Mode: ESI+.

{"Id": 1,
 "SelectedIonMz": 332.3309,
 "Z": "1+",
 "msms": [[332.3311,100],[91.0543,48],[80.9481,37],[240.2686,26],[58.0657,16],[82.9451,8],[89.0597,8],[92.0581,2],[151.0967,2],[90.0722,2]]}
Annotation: [M]+ of C23H42N; probably Benzyl-dimethyl-tetradecylammonium, CCCCCCCCCCCCCC[N+](C)(C)Cc1ccccc1 or a near isomer. Class: Benzene and substituted derivatives. A better scan would help confirm this. Elutes at 311 s.
Assigned peaks: 332.3311: C23H42N+ precursor | 240.2686: C16H34N+ (C7H8 lost) | 91.0543: C7H7+ | 58.0657: C3H8N+
Structure candidates for C23H42N [M]+, most likely first: Benzyl-dimethyl-tetradecylammonium, CCCCCCCCCCCCCC[N+](C)(C)Cc1ccccc1: 90% | something else: 10%

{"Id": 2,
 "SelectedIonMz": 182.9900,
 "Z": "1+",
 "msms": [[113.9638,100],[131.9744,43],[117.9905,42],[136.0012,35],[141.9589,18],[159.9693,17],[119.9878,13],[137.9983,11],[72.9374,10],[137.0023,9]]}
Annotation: Reads as inorganic or metal-containing ion. Elutes at 311 s.

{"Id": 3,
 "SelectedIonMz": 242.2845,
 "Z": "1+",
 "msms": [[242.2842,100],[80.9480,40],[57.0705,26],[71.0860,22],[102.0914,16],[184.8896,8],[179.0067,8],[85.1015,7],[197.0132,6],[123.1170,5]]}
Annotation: Ion formula C16H36N+; adduct and structure open. Elutes at 313 s.

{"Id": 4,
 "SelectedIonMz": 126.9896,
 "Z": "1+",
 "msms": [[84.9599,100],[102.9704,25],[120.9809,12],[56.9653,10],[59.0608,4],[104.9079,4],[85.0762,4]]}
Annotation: Reads as inorganic or metal-containing ion. Elutes at 314 s.

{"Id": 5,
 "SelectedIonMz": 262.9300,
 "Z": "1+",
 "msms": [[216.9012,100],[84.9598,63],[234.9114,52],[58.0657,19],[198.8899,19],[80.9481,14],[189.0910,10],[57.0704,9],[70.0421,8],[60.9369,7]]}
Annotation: Reads as inorganic or metal-containing ion. Elutes at 316 s.

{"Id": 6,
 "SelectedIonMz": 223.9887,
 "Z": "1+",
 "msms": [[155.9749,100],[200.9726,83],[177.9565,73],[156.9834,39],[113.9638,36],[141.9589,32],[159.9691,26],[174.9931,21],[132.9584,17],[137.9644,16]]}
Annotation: Reads as inorganic or metal-containing ion. Elutes at 317 s.

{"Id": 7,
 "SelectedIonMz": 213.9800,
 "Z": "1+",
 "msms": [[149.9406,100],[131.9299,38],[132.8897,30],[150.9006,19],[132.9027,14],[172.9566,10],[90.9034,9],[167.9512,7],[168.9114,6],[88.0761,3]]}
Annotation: Reads as inorganic or metal-containing ion. Elutes at 318 s.

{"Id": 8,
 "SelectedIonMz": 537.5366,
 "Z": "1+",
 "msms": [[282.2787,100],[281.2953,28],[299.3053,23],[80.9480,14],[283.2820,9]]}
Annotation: [M+H]+ of C34H68N2O2; a weak lead is N-[2-(hexadecanoylamino)ethyl]hexadecanamide, CCCCCCCCCCCCCCCC(=O)NCCNC(=O)CCCCCCCCCCCCCCC or something close to it. Class: Fatty Acyls. Elutes at 318 s.
Assigned peaks: 299.3053: C18H39N2O+ | 282.2787: C18H36NO+ | 281.2953: C18H37N2+
Structure candidates for C34H68N2O2 [M+H]+, most likely first: N-[2-(hexadecanoylamino)ethyl]hexadecanamide, CCCCCCCCCCCCCCCC(=O)NCCNC(=O)CCCCCCCCCCCCCCC: 68% | something else: 32%

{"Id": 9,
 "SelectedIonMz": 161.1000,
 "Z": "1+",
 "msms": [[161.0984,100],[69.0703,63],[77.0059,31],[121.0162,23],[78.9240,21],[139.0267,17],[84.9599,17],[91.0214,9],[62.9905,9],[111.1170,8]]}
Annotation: Likely formula C8H16OS ([M+H]+, ion C8H17OS+). A better scan would help confirm this. Elutes at 318 s.
Assigned peaks: 161.0984: C8H17OS+ precursor | 111.1170: C8H15+ (H2OS lost) | 91.0214: C3H7OS+ (C5H10 lost) | 77.0059: C2H5OS+ (C6H12 lost) | 69.0703: C5H9+ (C3H8OS lost) | 62.9905: CH3OS+ (C7H14 lost)
Structure candidates for C8H16OS [M+H]+, most likely first: 1-sulfinyloctane, CCCCCCCC=S=O: 20% | 3-butyl-1-oxido-2,3,4,5-tetrahydrothiophen-1-ium, CCCCC1CC[S+]([O-])C1: 4% | 2,4,6-trimethylthiane 1-oxide, CC1CC(C)S(=O)C(C)C1: 3% | something else: 73%

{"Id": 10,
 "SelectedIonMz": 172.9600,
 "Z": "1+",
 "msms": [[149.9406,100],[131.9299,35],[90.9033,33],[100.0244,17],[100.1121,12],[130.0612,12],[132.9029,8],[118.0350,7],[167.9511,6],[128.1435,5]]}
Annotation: Reads as inorganic or metal-containing ion. Elutes at 319 s.

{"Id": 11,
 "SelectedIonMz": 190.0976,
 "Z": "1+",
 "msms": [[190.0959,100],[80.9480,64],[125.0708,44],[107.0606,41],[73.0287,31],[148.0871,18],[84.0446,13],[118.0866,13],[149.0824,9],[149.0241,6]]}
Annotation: Mass differences fit C2H2O to 148.0871. Elutes at 320 s.

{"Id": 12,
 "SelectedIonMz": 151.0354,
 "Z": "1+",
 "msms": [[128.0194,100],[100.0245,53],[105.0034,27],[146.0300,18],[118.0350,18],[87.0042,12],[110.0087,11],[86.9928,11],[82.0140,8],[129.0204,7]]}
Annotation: Reads as magnesium adduct ion (MgC5H7N2O2+). Elutes at 321 s.

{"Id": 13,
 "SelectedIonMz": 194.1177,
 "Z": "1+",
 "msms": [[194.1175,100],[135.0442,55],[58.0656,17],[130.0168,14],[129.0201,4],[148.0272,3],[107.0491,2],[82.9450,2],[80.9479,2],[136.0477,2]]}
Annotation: Ion formula C11H16NO2+; adduct and structure open. A better scan would help confirm this. Elutes at 321 s.
Assigned peaks: 194.1175: C11H16NO2+ precursor | 135.0442: C8H7O2+ (C3H9N lost) | 107.0491: C7H7O+ (C4H9NO lost) | 58.0656: C3H8N+
Structure candidates for C11H16NO2 [M]+, most likely first: (4-carboxyphenyl)methyl-trimethylazanium, C[N+](C)(C)Cc1ccc(C(=O)O)cc1: 37% | something else: 63%

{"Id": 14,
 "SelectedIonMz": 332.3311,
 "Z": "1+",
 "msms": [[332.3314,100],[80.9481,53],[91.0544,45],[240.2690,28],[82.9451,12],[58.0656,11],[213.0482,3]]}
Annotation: Benzyl-dimethyl-tetradecylammonium, CCCCCCCCCCCCCC[N+](C)(C)Cc1ccccc1 or a close isomer (C23H42N, [M]+). Class: Benzene and substituted derivatives. Elutes at 321 s.
Assigned peaks: 332.3314: C23H42N+ precursor | 240.2690: C16H34N+ (C7H8 lost) | 91.0544: C7H7+ | 58.0656: C3H8N+
Structure candidates for C23H42N [M]+, most likely first: Benzyl-dimethyl-tetradecylammonium, CCCCCCCCCCCCCC[N+](C)(C)Cc1ccccc1: 98% | something else: 2%

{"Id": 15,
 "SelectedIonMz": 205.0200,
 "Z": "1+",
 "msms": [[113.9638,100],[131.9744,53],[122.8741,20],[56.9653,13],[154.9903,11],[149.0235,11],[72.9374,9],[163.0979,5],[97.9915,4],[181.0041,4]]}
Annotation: Reads as inorganic or metal-containing ion. Elutes at 322 s.

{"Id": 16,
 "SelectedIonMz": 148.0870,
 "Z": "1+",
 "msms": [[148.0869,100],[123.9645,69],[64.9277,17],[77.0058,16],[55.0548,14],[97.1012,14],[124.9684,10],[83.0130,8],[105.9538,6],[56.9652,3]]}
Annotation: Ion formula probably C8H10N3+. A better scan would help confirm this. Elutes at 322 s.

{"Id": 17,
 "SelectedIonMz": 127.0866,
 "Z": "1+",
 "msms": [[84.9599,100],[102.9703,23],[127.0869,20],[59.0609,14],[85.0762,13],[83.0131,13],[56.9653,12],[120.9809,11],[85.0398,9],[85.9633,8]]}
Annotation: Likely formula C6H10N2O ([M+H]+, ion C6H11N2O+). Much of the strong signal is not assigned to this ion. Elutes at 323 s.

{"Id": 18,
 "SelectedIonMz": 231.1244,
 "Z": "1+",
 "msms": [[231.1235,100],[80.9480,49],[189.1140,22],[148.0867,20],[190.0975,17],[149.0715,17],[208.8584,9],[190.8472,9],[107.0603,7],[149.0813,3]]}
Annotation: Ion formula C12H15N4O+; adduct and structure open. A better scan would help confirm this. Elutes at 324 s.
Assigned peaks: 231.1235: C12H15N4O+ precursor | 190.0975: C10H12N3O+ (C2H3N lost) | 189.1140: C10H13N4+ (C2H2O lost) | 149.0715: C8H9N2O+ (C4H6N2 lost) | 148.0867: C8H10N3+ (C4H5NO lost) | 107.0603: C6H7N2+

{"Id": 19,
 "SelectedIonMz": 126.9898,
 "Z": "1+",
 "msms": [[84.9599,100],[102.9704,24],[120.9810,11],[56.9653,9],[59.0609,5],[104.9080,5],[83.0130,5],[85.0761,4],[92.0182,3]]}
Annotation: Reads as inorganic or metal-containing ion. Elutes at 325 s.

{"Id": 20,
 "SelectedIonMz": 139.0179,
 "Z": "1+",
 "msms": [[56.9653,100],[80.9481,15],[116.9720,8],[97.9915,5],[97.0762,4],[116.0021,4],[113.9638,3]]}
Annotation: Reads as inorganic or metal-containing ion. Elutes at 325 s.

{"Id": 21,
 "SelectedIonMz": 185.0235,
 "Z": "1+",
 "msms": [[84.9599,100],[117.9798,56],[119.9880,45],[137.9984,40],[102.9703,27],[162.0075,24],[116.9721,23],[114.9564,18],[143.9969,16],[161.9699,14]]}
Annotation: Reads as inorganic or metal-containing ion. Elutes at 326 s.

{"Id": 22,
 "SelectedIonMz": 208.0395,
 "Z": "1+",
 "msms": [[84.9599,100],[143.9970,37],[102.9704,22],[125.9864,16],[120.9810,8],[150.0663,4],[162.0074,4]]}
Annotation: Reads as calcium adduct ion (CaC7H10N3O2+). Elutes at 327 s.

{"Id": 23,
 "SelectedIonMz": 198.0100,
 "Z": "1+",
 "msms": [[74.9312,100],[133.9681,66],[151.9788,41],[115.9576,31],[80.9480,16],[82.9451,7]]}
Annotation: Reads as inorganic or metal-containing ion. Elutes at 327 s.

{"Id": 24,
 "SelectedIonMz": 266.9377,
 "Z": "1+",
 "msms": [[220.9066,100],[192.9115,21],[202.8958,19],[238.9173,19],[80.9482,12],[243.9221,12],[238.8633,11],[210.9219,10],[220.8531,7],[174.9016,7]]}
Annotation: Reads as inorganic or metal-containing ion. Elutes at 328 s.

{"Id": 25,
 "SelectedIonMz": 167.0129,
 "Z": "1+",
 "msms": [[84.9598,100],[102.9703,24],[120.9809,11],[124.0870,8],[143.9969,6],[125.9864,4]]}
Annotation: Reads as calcium adduct ion (CaC5H7N2O2+). Elutes at 329 s.

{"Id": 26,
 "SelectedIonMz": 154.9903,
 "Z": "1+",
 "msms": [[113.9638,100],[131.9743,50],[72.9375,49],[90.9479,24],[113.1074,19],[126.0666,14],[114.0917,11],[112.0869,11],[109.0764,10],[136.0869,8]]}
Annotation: Reads as inorganic or metal-containing ion. Elutes at 331 s.

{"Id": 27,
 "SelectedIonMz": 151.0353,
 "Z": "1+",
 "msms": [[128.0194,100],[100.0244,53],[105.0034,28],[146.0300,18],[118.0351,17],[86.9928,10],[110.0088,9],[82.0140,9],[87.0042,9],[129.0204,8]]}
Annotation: Reads as magnesium adduct ion (MgC5H7N2O2+). Elutes at 331 s.

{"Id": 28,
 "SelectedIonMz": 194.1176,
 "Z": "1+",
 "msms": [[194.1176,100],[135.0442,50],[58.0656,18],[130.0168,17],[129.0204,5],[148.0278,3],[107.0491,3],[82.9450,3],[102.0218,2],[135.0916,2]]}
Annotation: Ion formula probably C11H16NO2+. Elutes at 332 s.
Assigned peaks: 194.1176: C11H16NO2+ precursor | 135.0442: C8H7O2+ (C3H9N lost) | 107.0491: C7H7O+ (C4H9NO lost) | 58.0656: C3H8N+
Structure candidates for C11H16NO2 [M]+, most likely first: (4-carboxyphenyl)methyl-trimethylazanium, C[N+](C)(C)Cc1ccc(C(=O)O)cc1: 26% | something else: 74%

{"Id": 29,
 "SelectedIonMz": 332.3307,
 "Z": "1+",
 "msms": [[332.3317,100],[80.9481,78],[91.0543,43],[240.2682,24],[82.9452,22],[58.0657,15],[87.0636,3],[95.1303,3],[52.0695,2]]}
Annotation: Benzyl-dimethyl-tetradecylammonium, CCCCCCCCCCCCCC[N+](C)(C)Cc1ccccc1 or a close isomer (C23H42N, [M]+). Elutes at 332 s.

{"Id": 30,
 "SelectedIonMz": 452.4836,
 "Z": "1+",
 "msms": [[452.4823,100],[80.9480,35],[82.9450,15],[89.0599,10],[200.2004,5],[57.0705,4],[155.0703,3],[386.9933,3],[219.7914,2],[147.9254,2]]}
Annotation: Ion formula probably C30H62NO+. Elutes at 334 s.

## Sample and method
Source given for the study: environmental samples
Acquired on: Q Exactive
Study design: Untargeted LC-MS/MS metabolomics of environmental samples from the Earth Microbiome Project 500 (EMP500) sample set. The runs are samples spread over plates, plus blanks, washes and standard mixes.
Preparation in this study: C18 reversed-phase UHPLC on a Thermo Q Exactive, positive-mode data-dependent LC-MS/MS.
Sample metadata: method: C18 reversed-phase UHPLC, Q Exactive, positive mode
Data set: EMP 500 Metabolomics
MassIVE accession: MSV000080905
